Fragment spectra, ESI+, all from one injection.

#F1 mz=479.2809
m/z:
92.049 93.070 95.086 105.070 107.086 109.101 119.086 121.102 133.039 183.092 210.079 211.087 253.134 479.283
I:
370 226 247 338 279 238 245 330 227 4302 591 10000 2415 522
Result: Candidate ion formulas, none certain: C31H35N4O+, score 0.25. It comes off at 640 s.

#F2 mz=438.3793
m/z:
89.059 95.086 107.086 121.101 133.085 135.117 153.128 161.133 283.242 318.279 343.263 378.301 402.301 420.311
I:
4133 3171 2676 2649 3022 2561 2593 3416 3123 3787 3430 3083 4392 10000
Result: C23H52NO6+; most likely C23H48O6 as [M+NH4]+. No structure assigned. Class: Organooxygen compounds. A better scan would help confirm this. It comes off at 640 s.
Peaks:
- 95.086: C7H11+
- 107.086: C8H11+
- 121.101: C9H13+
- 135.117: C10H15+
- 153.128: C10H17O+
- 161.133: C12H17+
Chance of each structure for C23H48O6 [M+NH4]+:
- 2-[2-[2-[2-(2-tridecoxyethoxy)ethoxy]ethoxy]ethoxy]ethanol, CCCCCCCCCCCCCOCCOCCOCCOCCOCCO (0.30)
- none of these (0.70)

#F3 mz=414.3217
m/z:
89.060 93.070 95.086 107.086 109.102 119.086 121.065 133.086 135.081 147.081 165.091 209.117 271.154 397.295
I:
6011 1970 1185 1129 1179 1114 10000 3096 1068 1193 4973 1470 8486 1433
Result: C23H44NO5+; most likely C23H40O5 as [M+NH4]+. No structure assigned. It comes off at 641 s.
Peaks:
- 93.070: C7H9+
- 95.086: C7H11+
- 107.086: C8H11+
- 109.102: C8H13+
- 119.086: C9H11+
- 121.065: C8H9O+
- 135.081: C9H11O+
- 147.081: C10H11O+
- 165.091: C10H13O2+
- 209.117: C12H17O3+
- 271.154: C14H23O5+
- 397.295: C23H41O5+ loss of NH3
Chance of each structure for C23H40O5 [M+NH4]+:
- CCCCCCC(C)(C)c1ccc(OCCOCCOCCOCCO)cc1 (0.30)
- none of these (0.70)

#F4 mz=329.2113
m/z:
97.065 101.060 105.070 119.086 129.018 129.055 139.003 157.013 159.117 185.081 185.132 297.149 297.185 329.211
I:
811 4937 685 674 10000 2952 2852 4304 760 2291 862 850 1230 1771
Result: The ion is C21H29O3+. Some main peaks are unassigned, so the spectrum may be mixed. It comes off at 642 s.

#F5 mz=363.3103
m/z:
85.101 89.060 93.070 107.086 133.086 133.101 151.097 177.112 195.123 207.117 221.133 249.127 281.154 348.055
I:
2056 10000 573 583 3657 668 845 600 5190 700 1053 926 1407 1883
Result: Likely 3,6,9,12-Tetraoxatetracosan-1-ol, CCCCCCCCCCCCOCCOCCOCCOCCO or a close isomer (C20H42O5, [M+H]+). Class: Organooxygen compounds. It comes off at 643 s.
Peaks:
- 85.101: C6H13+
- 93.070: C7H9+
- 107.086: C8H11+
- 133.101: C10H13+
- 151.097: C6H15O4+
- 195.123: C8H19O5+
Chance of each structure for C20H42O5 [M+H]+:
- 3,6,9,12-Tetraoxatetracosan-1-ol, CCCCCCCCCCCCOCCOCCOCCOCCO (0.22)
- none of these (0.78)

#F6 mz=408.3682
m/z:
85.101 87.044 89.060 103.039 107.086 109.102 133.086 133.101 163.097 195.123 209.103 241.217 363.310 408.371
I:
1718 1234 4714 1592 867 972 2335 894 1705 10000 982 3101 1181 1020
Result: C22H50NO5+; most likely C22H46O5 as [M+NH4]+. No structure assigned. Class: Organooxygen compounds. A better scan would help confirm this. It comes off at 643 s.
Peaks:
- 85.101: C6H13+
- 87.044: C4H7O2+
- 103.039: C4H7O3+
- 107.086: C8H11+
- 109.102: C8H13+
- 133.101: C10H13+
- 163.097: C7H15O4+
- 195.123: C8H19O5+
- 408.371: precursor
Chance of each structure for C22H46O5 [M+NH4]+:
- 2-[2-[2-(2-tetradecoxyethoxy)ethoxy]ethoxy]ethanol, CCCCCCCCCCCCCCOCCOCCOCCOCCO (0.24)
- none of these (0.76)

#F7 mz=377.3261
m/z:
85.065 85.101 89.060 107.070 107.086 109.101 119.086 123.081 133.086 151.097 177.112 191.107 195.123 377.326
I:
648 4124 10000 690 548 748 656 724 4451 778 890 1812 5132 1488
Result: Tentatively 2-[2-[2-(2-tridecoxyethoxy)ethoxy]ethoxy]ethanol, CCCCCCCCCCCCCOCCOCCOCCOCCO or a related isomer (C21H44O5, [M+H]+). Class: Organooxygen compounds. It comes off at 645 s.
Peaks:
- 85.065: C5H9O+
- 85.101: C6H13+
- 107.070: C4H11O3+
- 107.086: C8H11+
- 109.101: C8H13+
- 119.086: C9H11+
- 123.081: C8H11O+
- 151.097: C6H15O4+
- 195.123: C8H19O5+
- 377.326: precursor
Chance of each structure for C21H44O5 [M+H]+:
- 2-[2-[2-(2-tridecoxyethoxy)ethoxy]ethoxy]ethanol, CCCCCCCCCCCCCOCCOCCOCCOCCO (0.60)
- none of these (0.40)

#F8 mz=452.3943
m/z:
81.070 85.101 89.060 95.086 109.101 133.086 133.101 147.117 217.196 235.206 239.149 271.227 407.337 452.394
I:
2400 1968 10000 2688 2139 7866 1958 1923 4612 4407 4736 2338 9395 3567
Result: Tentatively CCCCCCCCCCCCCCOCCOCCOCCOCCOCCO or a related isomer (C24H50O6, [M+NH4]+). Class: Organooxygen compounds. It comes off at 646 s.
Peaks:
- 81.070: C6H9+
- 85.101: C6H13+
- 95.086: C7H11+
- 109.101: C8H13+
- 133.101: C10H13+
- 147.117: C11H15+
- 217.196: C16H25+
- 235.206: C16H27O+
- 239.149: C10H23O6+
- 407.337: C22H47O6+ loss of C2H7N
- 452.394: precursor
Chance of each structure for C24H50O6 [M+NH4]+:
- CCCCCCCCCCCCCCOCCOCCOCCOCCOCCO (0.26)
- none of these (0.74)

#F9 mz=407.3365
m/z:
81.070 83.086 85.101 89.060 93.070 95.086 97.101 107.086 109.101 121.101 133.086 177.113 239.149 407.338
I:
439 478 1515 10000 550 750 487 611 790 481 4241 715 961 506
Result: Likely Laureth-5, CCCCCCCCCCCCOCCOCCOCCOCCOCCO or a close isomer (C22H46O6, [M+H]+). Class: Organooxygen compounds. It comes off at 646 s.
Peaks:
- 81.070: C6H9+
- 83.086: C6H11+
- 85.101: C6H13+
- 93.070: C7H9+
- 95.086: C7H11+
- 97.101: C7H13+
- 107.086: C8H11+
- 109.101: C8H13+
- 121.101: C9H13+
- 239.149: C10H23O6+
- 407.338: precursor
Chance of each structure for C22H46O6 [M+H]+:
- Laureth-5, CCCCCCCCCCCCOCCOCCOCCOCCOCCO (0.70)
- CCCCCCCCC(C)CCOCCOCCOCCOCCOCCO (0.04)
- CCCCCCC(C)CCCCOCCOCCOCCOCCOCCO (0.03)
- none of these (0.23)

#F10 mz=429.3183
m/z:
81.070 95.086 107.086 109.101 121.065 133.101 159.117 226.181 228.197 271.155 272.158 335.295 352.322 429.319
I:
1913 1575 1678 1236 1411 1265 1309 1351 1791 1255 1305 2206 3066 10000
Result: The ion is C22H46NaO6+. Class: Organooxygen compounds. Another ion of the same compound would help confirm this. It comes off at 647 s.
Peaks:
- 81.070: C6H9+
- 95.086: C7H11+
- 107.086: C8H11+
- 109.101: C8H13+
- 121.065: C8H9O+
- 133.101: C10H13+
- 159.117: C12H15+
- 335.295: C22H39O2+ loss of H7NaO4
- 429.319: precursor

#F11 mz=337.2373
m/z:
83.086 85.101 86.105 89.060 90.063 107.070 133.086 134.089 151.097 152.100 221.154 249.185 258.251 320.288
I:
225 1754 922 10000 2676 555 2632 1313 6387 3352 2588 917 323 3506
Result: C20H33O4+; most likely C20H32O4 as [M+H]+. No structure assigned. It comes off at 648 s.
Peaks:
- 85.101: C6H13+
- 107.070: C4H11O3+
- 151.097: C6H15O4+
- 221.154: C14H21O2+
- 249.185: C16H25O2+ loss of C4H8O2

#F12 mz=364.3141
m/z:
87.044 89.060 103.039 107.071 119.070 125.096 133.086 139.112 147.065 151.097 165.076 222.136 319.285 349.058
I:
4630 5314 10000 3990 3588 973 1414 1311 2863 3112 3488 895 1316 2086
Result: C20H43O5+; most likely C20H42O5 as [M+H]+. No structure assigned. The selected precursor is its M+1 isotope peak. It comes off at 648 s.

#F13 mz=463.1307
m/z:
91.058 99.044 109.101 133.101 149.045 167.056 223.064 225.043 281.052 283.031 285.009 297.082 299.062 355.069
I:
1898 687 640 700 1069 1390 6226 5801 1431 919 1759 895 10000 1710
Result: By mass alone: 149.045 C5H9O5+, 133.101 C10H13+, 109.101 C8H13+, 99.044 C5H7O2+. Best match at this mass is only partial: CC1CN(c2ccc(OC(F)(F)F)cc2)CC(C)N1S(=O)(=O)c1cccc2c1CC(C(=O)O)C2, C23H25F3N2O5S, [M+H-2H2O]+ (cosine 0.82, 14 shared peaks). It comes off at 649 s.

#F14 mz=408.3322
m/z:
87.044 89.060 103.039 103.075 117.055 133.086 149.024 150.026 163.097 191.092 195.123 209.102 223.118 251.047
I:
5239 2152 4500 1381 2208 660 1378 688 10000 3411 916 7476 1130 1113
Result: C21H46NO6+; most likely C21H42O6 as [M+NH4]+. No structure assigned. A better scan would help confirm this. It comes off at 650 s.
Peaks:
- 87.044: C4H7O2+
- 103.039: C4H7O3+
- 103.075: C5H11O2+
- 117.055: C5H9O3+
- 163.097: C7H15O4+
- 191.092: C8H15O5+
- 195.123: C8H19O5+
- 209.102: C8H17O6+
- 223.118: C9H19O6+
Chance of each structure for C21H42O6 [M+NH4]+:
- tridecyl 2-[2-[2-(2-hydroxyethoxy)ethoxy]ethoxy]acetate, CCCCCCCCCCCCCOC(=O)COCCOCCOCCO (0.07)
- 2-[2-[2-(2-tridecoxyethoxy)ethoxy]ethoxy]acetic acid, CCCCCCCCCCCCCOCCOCCOCCOCC(=O)O (0.07)
- none of these (0.86)

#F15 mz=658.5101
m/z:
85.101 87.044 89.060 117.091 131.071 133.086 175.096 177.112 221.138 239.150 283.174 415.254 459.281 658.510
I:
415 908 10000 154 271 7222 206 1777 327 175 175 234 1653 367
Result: C33H72NO11+; most likely C33H68O11 as [M+NH4]+. No structure assigned. Class: Organooxygen compounds. It comes off at 651 s.
Peaks:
- 85.101: C6H13+
- 87.044: C4H7O2+
- 89.060: C4H9O2+
- 133.086: C6H13O3+
- 177.112: C8H17O4+
- 459.281: C20H43O11+
- 658.510: precursor
Chance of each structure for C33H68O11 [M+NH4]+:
- C13-Alcohol-10-ethoxylate, CCCCCCCCCCCCCOCCOCCOCCOCCOCCOCCOCCOCCOCCOCCO (0.23)
- CCCCCCCCCCCC(C)OCCOCCOCCOCCOCCOCCOCCOCCOCCOCCO (0.20)
- CC(C)CCCCCCCCCCOCCOCCOCCOCCOCCOCCOCCOCCOCCOCCO (0.05)
- none of these (0.52)

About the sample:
Source given for the study: Ocean Environmental Samples
Instrument: Q Exactive
Run details: method: Q Exactive
Project: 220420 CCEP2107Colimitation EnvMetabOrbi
